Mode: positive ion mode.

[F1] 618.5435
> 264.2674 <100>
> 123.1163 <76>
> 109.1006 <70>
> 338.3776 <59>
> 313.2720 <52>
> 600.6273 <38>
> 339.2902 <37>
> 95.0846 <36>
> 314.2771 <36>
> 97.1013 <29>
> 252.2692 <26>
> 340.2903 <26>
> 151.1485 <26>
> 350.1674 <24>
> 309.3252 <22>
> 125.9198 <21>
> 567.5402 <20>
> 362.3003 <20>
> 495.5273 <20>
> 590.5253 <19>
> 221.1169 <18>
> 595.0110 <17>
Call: Best ion formula, uncertain: C39H72NO4+. (p = 0.61). It comes off at 3726 s.
Fragment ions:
  95.0846 C7H11+
  97.1013 C7H13+
  109.1006 C8H13+
  123.1163 C9H15+
  221.1169 C13H17O3+
  264.2674 C18H34N+
  313.2720 C19H37O3+
  338.3776 C23H48N+
  339.2902 C24H37N+•
  590.5253 C38H70O4+•

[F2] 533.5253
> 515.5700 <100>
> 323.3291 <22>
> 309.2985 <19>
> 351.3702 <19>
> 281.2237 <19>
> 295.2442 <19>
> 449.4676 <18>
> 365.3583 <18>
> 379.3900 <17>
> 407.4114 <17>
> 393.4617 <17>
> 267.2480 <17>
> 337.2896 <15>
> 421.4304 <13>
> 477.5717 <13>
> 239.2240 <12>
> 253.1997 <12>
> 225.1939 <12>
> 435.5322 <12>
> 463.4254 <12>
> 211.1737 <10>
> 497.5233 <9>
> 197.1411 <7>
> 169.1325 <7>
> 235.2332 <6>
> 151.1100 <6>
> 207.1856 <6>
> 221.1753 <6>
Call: Composition C36H69O2+; not identified further. This scan alone may not settle the call. Much of the strong signal is not assigned to this ion. It comes off at 3732 s.

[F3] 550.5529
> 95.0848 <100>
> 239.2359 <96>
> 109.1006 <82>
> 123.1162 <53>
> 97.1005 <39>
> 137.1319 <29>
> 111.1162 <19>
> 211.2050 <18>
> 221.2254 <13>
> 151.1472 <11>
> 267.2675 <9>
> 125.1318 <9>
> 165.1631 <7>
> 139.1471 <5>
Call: Best ion formula, uncertain: C36H72NO2+. Another ion of the same compound would help confirm this. (p = 0.84). It comes off at 3733 s.
Fragment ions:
  95.0848 C7H11+
  97.1005 C7H13+
  109.1006 C8H13+
  111.1162 C8H15+
  123.1162 C9H15+
  125.1318 C9H17+
  137.1319 C10H17+
  139.1471 C10H19+
  151.1472 C11H19+
  165.1631 C12H21+
  211.2050 C14H27O+
  221.2254 C16H29+
  239.2359 C16H31O+
  267.2675 C18H35O+

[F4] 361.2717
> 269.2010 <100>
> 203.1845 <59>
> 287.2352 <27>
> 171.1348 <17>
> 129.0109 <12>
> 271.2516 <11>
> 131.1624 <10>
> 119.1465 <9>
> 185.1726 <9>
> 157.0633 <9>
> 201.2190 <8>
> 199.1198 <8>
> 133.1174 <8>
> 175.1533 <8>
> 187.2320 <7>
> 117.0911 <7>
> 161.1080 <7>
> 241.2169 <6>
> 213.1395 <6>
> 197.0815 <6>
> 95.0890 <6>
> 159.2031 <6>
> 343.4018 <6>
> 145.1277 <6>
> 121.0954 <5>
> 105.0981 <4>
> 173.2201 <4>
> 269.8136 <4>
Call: Best ion formula, uncertain: C23H37O3+. Much of the strong signal is not assigned to this ion. It comes off at 3736 s.

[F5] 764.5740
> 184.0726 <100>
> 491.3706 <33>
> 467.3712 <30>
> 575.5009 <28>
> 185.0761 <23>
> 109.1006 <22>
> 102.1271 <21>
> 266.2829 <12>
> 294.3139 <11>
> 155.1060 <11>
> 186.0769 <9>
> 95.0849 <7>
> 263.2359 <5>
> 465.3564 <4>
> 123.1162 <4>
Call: Small ions: 109.1006 C8H13+, 102.1271 C6H16N+, 95.0849 C7H11+. It comes off at 3737 s.

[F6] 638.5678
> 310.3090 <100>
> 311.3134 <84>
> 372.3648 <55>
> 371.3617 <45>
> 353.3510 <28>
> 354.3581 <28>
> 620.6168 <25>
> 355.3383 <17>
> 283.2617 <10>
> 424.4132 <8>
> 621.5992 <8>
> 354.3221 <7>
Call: Best ion formula, uncertain: C39H76NO5+. It comes off at 3740 s.

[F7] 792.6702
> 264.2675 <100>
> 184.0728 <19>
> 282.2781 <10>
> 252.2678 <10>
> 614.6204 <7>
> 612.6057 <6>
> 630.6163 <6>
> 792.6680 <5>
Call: Tentatively the lipid HexCer 42:2;O2 (C48H91NO8, [M+H-H2O]+). (p = 0.58). It comes off at 3742 s.
Fragment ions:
  184.0728 C9H12O4+•
  252.2678 C17H34N+
  264.2675 C18H34N+
  282.2781 C18H36NO+
  612.6057 C42H78NO+
  614.6204 C42H80NO+
  630.6163 C42H80NO2+
  792.6680 precursor

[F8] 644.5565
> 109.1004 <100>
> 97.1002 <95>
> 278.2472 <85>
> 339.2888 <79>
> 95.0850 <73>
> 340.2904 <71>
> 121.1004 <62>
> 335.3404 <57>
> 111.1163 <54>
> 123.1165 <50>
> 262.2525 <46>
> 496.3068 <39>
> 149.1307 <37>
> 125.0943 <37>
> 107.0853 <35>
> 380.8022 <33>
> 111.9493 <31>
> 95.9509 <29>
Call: Best ion formula, uncertain: C41H74NO4+. (p = 0.79). It comes off at 3743 s.
Fragment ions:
  95.0850 C7H11+
  97.1002 C7H13+
  107.0853 C8H11+
  109.1004 C8H13+
  111.1163 C8H15+
  121.1004 C9H13+
  123.1165 C9H15+
  262.2525 C18H32N+
  278.2472 C18H32NO+
  339.2888 C21H39O3+

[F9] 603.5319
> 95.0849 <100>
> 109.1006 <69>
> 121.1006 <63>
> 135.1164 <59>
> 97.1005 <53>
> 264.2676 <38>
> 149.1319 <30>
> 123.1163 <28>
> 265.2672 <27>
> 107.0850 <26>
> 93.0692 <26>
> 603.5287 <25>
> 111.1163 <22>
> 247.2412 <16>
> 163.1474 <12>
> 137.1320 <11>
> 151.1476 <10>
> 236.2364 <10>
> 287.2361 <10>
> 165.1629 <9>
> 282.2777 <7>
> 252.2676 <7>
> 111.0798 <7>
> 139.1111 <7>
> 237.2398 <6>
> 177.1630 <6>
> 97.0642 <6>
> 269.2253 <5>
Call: Ion C39H71O4+, likely [M+H-H2O]+ of C39H72O5; structure open. Likely class: Glycerolipids. This scan alone may not settle the call. (p = 0.86). It comes off at 3748 s.
Fragment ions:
  93.0692 C7H9+
  95.0849 C7H11+
  97.0642 C6H9O+
  97.1005 C7H13+
  107.0850 C8H11+
  109.1006 C8H13+
  111.0798 C7H11O+
  111.1163 C8H15+
  121.1006 C9H13+
  123.1163 C9H15+
  135.1164 C10H15+
  137.1320 C10H17+
  139.1111 C9H15O+
  149.1319 C11H17+
  151.1476 C11H19+
  163.1474 C12H19+
  165.1629 C12H21+
  177.1630 C13H21+
  247.2412 C18H31+
  269.2253 C20H29+
  287.2361 C20H31O+
  603.5287 precursor

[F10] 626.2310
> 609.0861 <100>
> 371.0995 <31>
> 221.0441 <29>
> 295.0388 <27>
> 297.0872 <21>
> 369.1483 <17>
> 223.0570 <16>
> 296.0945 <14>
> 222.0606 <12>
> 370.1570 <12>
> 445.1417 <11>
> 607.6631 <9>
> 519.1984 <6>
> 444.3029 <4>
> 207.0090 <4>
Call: Likely siloxane background ion. This scan alone may not settle the call. (p = 0.93). It comes off at 3751 s.

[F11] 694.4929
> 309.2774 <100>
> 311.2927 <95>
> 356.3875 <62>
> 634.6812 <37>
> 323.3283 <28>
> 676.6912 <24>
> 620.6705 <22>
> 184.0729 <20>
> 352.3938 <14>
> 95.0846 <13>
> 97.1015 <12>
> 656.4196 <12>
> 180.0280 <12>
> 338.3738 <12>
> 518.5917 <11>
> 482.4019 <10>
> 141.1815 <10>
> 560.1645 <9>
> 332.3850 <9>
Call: Small ions: 97.1015 C7H13+, 95.0846 C7H11+. It comes off at 3755 s.

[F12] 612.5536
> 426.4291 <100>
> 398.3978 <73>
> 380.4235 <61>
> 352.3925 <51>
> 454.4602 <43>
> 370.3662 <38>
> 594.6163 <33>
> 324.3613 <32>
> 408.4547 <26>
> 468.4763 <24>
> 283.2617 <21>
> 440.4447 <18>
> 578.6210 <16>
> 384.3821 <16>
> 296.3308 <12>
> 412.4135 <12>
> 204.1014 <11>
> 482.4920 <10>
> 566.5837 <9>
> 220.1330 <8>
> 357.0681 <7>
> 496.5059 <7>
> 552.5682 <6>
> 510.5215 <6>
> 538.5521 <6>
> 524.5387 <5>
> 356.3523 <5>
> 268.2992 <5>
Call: Best ion formula, uncertain: C37H74NO5+. (p = 0.77). It comes off at 3761 s.
Fragment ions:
  220.1330 C13H18NO2+
  268.2992 C18H38N+
  283.2617 C18H35O2+
  296.3308 C20H42N+
  324.3613 C22H46N+
  352.3925 C24H50N+
  356.3523 C22H46NO2+
  370.3662 C23H48NO2+
  380.4235 C26H54N+
  384.3821 C24H50NO2+
  398.3978 C25H52NO2+
  408.4547 C28H58N+
  412.4135 C26H54NO2+
  426.4291 C27H56NO2+
  440.4447 C28H58NO2+
  454.4602 C29H60NO2+
  468.4763 C30H62NO2+
  482.4920 C31H64NO2+
  496.5059 C32H66NO2+
  510.5215 C33H68NO2+
  524.5387 C34H70NO2+
  538.5521 C35H72NO2+

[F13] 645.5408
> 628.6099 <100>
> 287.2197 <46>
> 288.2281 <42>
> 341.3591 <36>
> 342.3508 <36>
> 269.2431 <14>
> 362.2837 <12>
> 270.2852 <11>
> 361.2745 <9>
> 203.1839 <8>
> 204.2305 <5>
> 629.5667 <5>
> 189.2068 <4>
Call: Composition C41H73O5+; not identified further. This scan alone may not settle the call. Much of the strong signal is not assigned to this ion. It comes off at 3765 s.

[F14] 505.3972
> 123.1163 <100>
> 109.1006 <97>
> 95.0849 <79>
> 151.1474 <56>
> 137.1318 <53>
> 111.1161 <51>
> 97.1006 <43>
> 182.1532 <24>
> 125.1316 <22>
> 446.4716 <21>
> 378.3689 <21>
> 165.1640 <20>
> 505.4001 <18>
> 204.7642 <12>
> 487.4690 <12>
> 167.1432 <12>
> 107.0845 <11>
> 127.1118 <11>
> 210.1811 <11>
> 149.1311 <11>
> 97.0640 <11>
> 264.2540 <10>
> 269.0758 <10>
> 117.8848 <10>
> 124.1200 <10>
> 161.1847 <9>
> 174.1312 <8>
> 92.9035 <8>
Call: Ranked ion formulas (unconfirmed): C30H53N2O4+ 0.68. If right, neutral C30H52N2O4, [M+H]+. If C30H53N2O4+: main product ions: 182.1532 C11H20NO+, 167.1432 C11H19O+, 165.1640 C12H21+, 151.1474 C11H19+, 149.1311 C11H17+, 137.1318 C10H17+, 127.1118 C8H15O+, 125.1316 C9H17+, 123.1163 C9H15+, 111.1161 C8H15+, 109.1006 C8H13+, 107.0845 C8H11+, 97.1006 C7H13+, 97.0640 C6H9O+, 95.0849 C7H11+. It comes off at 3768 s.

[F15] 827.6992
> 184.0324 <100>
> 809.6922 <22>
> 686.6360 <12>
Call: Tentatively the lipid HexCer 42:2;O2 (C48H91NO8, [M+NH4]+). This scan alone may not settle the call. (p = 0.62). It comes off at 3774 s.
Fragment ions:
  809.6922 C48H93N2O7+

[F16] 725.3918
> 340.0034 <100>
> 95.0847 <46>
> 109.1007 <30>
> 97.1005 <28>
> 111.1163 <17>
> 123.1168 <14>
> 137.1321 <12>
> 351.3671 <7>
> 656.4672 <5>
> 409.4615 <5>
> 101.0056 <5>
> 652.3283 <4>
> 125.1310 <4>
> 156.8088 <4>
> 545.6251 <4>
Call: Small ions: 137.1321 C10H17+, 123.1168 C9H15+, 111.1163 C8H15+, 109.1007 C8H13+, 97.1005 C7H13+, 95.0847 C7H11+. It comes off at 3782 s.

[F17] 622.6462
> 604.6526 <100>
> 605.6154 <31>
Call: Best ion formula, uncertain: C41H84NO2+. It comes off at 3803 s.

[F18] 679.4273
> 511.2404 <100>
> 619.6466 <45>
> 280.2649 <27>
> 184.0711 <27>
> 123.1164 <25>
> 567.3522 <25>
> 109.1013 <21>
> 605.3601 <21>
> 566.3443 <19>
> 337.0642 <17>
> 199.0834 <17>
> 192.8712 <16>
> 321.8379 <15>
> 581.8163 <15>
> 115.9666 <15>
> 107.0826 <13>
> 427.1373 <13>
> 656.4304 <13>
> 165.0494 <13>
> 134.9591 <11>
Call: Small ions: 123.1164 C9H15+, 109.1013 C8H13+. It comes off at 3805 s.

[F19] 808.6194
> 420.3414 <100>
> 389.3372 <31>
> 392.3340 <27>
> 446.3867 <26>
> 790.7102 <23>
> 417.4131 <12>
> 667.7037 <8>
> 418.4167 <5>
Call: Composition C47H87NO7P+; not identified further. This scan alone may not settle the call. It comes off at 3808 s.

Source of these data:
Species: Homo sapiens
MS platform: LTQ Orbitrap Velos
Treatment: icMERS-CoV infection
Method: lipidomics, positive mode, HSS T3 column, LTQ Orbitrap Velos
Time: 36 h
Material: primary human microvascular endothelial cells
Extract: MPLEx chloroform phase (lipids)
Dataset: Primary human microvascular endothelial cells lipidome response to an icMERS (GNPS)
Keywords: omics, lipidomics, MERS-CoV
